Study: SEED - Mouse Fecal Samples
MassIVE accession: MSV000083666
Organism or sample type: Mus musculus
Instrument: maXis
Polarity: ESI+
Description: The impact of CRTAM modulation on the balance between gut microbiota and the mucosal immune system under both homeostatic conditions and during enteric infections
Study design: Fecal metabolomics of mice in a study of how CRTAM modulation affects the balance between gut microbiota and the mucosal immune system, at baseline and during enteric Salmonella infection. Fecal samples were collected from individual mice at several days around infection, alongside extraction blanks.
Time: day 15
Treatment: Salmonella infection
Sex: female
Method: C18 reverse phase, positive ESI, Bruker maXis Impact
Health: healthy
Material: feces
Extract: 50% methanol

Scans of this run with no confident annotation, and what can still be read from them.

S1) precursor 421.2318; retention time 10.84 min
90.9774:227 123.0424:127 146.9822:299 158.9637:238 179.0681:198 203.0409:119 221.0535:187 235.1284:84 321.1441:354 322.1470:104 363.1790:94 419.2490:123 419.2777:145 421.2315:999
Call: Tentatively Tri(butoxyethyl)phosphate, CCCCOCCOP(=O)(OCCOCCCC)OCCOCCCC (C18H39O7P, [M+Na]+).

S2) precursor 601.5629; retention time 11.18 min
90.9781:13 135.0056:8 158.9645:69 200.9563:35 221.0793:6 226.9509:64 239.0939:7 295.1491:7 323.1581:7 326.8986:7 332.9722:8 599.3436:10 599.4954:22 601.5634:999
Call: Likely inorganic or metal-containing ion.

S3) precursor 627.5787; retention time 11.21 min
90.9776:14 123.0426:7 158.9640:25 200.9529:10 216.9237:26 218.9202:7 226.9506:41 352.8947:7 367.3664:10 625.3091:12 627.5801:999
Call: Likely inorganic or metal-containing ion.

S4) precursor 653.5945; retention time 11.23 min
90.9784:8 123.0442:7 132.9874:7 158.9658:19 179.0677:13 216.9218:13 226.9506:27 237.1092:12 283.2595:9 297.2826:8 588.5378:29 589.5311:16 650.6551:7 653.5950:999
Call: Likely inorganic or metal-containing ion. This scan alone may not settle the call.

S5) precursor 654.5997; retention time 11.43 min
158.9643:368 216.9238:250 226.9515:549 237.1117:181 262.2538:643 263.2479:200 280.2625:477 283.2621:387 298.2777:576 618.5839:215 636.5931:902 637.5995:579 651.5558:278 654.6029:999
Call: Neutral losses: H2O to 636.5931, 2 H2O to 618.5839.
